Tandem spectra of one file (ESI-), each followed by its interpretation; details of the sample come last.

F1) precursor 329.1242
59.0139 100 C2H3O2-
143.0717 35 C7H11O3-
87.0089 26 C3H3O3-
311.1461 23
293.2124 22
138.9504 20
115.8392 20
87.9619 19
221.0858 18
184.0706 17
97.8856 16
Interpretation: Ion formula probably C15H21O8-. This scan alone may not settle the call. Confidence 0.90. The spectrum may be mixed. Eluted at 28.3 min. Energy setting: 30.

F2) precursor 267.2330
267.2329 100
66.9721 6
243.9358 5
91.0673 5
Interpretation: Composition C17H31O2-; not identified further. This scan alone may not settle the call. Eluted at 28.3 min. Energy setting: 30.

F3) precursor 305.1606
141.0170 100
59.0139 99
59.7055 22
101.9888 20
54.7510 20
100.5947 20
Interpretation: Ion formula probably C14H25O7-. This scan alone may not settle the call. Some main peaks are unassigned, so the spectrum may be mixed. The spectrum may be mixed. Eluted at 28.3 min. Energy setting: 30.

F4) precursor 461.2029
59.0139 100 C2H3O2-
97.0661 28 C6H9O-
100.9330 25
371.2119 20
93.1103 18
134.9675 16
Interpretation: Ion formula probably C21H33O11-. This scan alone may not settle the call. Confidence 0.88. The spectrum may be mixed. Eluted at 28.3 min. Energy setting: 30.

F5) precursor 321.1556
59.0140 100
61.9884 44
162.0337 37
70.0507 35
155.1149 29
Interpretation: Composition C14H25O8-; not identified further. This scan alone may not settle the call. Eluted at 28.3 min. Energy setting: 30.

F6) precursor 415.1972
59.0138 100 C2H3O2-
87.0091 31 C3H3O3-
143.0717 23 C7H11O3-
235.1035 23
112.9864 21
50.0209 18
73.0303 17 C3H5O2-
Interpretation: Ion formula probably C20H31O9-. Confidence 0.71. The spectrum may be mixed. Eluted at 28.3 min. Energy setting: 30.

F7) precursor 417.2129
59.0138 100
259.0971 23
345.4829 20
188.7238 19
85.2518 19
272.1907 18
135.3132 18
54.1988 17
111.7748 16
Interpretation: Composition C20H33O9-; not identified further. This scan alone may not settle the call. Some main peaks are unassigned, so the spectrum may be mixed. Eluted at 28.2 min. Energy setting: 30.

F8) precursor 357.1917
59.0139 100 C2H3O2-
143.0716 44 C7H11O3-
51.4936 35
Interpretation: Ion formula probably C18H29O7-. Confidence 0.53. The spectrum may be mixed. Eluted at 28.3 min. Energy setting: 30.

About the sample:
Source: Caenorhabditis elegans
Acquired on: Thermo Orbitrap ID-X Tribrid
Medium: NGM plates with OP50, 51 mM NaCl
Method: negative mode lipidomics, C18
Genotype: osm-8(dr170) mutant
Time: day 1 adult
Material: whole worms (day 1 adults)
Sample metadata: sample source: C.Elegans tissue
Project: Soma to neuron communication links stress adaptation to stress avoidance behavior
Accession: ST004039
